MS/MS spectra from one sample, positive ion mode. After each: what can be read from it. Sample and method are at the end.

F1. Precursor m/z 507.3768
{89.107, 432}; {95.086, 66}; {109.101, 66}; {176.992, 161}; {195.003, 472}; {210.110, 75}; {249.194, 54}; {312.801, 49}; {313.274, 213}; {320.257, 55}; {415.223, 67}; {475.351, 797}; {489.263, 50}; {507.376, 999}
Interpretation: Precursor loses CH4O to 475.351. By mass alone: 109.101 C8H13+, 95.086 C7H11+, 89.107 C4H13N2+. RT 9.8 min.

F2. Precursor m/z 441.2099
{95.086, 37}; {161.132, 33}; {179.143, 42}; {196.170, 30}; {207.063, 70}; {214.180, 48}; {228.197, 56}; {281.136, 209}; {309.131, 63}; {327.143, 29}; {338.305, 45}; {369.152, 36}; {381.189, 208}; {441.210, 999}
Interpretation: C20H34NaO9+; most likely C20H34O9 as [M+Na]+. No structure assigned. Estimated probability 0.86. RT 9.8 min.
Peak assignments: 95.086 = C7H11+; 161.132 = C12H17+; 179.143 = C12H19O+; 207.063 = C9H12NaO4+; 281.136 = C13H22NaO5+; 309.131 = C14H22NaO6+; 327.143 = C16H23O7+; 369.152 = C16H26NaO8+ loss of C4H8O; 381.189 = C18H30NaO7+ loss of C2H4O2; 441.210 = C20H34NaO9+ (precursor)

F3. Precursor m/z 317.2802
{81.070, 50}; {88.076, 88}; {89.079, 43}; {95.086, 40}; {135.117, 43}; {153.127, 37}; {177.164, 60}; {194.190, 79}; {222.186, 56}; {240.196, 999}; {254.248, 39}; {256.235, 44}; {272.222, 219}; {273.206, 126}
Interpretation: Tentative formulas, best first: C17H37N2O3+ (score 0.40, explains 69%). Precursor loses C2H7N to 272.222. By mass alone: 88.076 C4H10NO+. RT 9.5 min.

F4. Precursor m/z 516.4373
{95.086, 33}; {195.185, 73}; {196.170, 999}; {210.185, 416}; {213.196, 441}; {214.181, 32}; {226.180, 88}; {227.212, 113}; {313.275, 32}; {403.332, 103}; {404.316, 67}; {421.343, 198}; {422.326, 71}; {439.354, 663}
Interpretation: Tentative formulas, best first: C28H58N3O5+ (score 0.12, explains 92%). RT 9.5 min.

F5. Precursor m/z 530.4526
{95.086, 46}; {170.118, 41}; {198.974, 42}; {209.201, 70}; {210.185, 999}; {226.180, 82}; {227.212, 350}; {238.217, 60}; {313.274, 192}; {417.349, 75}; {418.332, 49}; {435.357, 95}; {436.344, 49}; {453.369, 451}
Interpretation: Tentative formulas, best first: C29H60N3O5+ (score 0.14, explains 84%). RT 9.8 min.

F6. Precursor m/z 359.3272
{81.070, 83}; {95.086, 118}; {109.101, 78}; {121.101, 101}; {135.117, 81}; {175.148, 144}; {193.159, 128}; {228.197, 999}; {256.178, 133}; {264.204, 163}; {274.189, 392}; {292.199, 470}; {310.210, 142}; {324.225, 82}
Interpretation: By mass alone: 135.117 C10H15+, 121.101 C9H13+, 109.101 C8H13+, 95.086 C7H11+, 81.070 C6H9+. RT 9.8 min.

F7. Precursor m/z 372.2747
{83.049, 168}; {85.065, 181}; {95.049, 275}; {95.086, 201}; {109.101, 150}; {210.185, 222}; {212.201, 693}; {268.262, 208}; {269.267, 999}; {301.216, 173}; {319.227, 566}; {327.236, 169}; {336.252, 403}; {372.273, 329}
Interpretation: Ion formula C20H38NO5+; adduct and structure open. Estimated probability 0.94. RT 9.5 min.
Peak assignments: 83.049 = C5H7O+; 85.065 = C5H9O+; 95.049 = C6H7O+; 95.086 = C7H11+; 109.101 = C8H13+; 210.185 = C13H24NO+; 212.201 = C13H26NO+; 301.216 = C20H29O2+ loss of H9NO3; 319.227 = C20H31O3+ loss of 2 H2O + NH3; 372.273 = C20H38NO5+ (precursor)

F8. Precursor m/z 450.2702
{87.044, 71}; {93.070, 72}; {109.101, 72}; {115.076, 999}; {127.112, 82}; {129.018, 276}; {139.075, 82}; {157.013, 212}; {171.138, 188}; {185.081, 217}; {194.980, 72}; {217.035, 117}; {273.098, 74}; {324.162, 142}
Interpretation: Tentative formulas, best first: C21H40NO9+ (score 0.61, explains 76%). Top candidate: [M+NH4]+ of C21H36O9. If C21H40NO9+: fragments: 217.035 C8H9O7+, 185.081 C9H13O4+, 171.138 C10H19O2+, 157.013 C6H5O5+, 139.075 C8H11O2+, 129.018 C5H5O4+, 127.112 C8H15O+, 115.076 C6H11O2+, 109.101 C8H13+, 93.070 C7H9+, 87.044 C4H7O2+. RT 9.9 min.

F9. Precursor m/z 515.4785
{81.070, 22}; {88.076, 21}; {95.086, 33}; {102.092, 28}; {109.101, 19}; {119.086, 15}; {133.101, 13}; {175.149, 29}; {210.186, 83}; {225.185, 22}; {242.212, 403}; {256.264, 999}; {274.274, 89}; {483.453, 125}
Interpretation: Ion formula probably C30H63N2O4+. Estimated probability 0.84. RT 9.8 min.
Peak assignments: 210.186 = C13H24NO+; 242.212 = C14H28NO2+; 256.264 = C16H34NO+; 274.274 = C16H36NO2+; 483.453 = C29H59N2O3+ loss of CH4O

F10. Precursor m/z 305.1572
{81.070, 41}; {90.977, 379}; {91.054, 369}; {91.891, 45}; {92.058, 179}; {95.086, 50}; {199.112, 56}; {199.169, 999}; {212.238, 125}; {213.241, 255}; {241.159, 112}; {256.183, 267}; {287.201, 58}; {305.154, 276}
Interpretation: By mass alone: 95.086 C7H11+, 91.054 C7H7+. Possible markers: 91.054 (benzyl or tropylium). RT 9.7 min.

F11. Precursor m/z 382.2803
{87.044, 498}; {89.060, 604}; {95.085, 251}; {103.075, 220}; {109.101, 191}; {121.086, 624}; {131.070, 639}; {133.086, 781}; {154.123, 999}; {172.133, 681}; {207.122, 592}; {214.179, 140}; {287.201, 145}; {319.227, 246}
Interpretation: Ion formula probably C18H40NO7+. Estimated probability 0.57. RT 9.7 min.
Peak assignments: 87.044 = C4H7O2+; 89.060 = C4H9O2+; 95.085 = C7H11+; 103.075 = C5H11O2+; 109.101 = C8H13+; 121.086 = C5H13O3+; 131.070 = C6H11O3+; 133.086 = C6H13O3+; 154.123 = C9H16NO+; 172.133 = C9H18NO2+; 207.122 = C9H19O5+

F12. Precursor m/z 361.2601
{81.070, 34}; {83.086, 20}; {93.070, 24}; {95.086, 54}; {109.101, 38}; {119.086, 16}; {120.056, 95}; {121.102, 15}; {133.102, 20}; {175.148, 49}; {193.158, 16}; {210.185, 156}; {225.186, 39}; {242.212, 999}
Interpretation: Tentative formulas, best first: C20H33N4O2+ (score 0.80, explains 100%). If C20H33N4O2+: assigned ions: 242.212 C14H28NO2+, 210.185 C13H24NO+, 175.148 C13H19+, 120.056 C6H6N3+, 95.086 C7H11+. RT 9.7 min.

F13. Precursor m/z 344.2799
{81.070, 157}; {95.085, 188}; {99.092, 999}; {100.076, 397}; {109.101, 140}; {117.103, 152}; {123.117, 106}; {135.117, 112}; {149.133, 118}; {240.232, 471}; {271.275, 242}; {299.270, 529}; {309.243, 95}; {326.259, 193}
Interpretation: Ion formula probably C19H38NO4+. Much of the strong signal is not assigned to this ion. RT 9.8 min.

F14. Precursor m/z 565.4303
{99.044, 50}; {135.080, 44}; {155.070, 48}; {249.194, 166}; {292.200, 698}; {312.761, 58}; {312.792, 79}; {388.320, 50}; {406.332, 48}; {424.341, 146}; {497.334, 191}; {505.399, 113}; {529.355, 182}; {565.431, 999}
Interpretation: By mass alone: 155.070 C8H11O3+, 135.080 C9H11O+, 99.044 C5H7O2+. RT 9.7 min.

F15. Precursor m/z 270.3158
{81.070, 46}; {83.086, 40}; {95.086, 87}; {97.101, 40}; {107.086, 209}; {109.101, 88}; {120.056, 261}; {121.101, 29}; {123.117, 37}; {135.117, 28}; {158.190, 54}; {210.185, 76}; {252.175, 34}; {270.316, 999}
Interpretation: Ion formula probably C18H40N+. This spectrum alone may not be enough to confirm it. RT 9.6 min.

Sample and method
Source given for the study: Ocean Environmental Samples
Acquired on: Q Exactive
This injection: method: Q Exactive
Title: 220420 EcoHABMBARI0421 EnvMetabOrbi
Tags: Ocean
Repository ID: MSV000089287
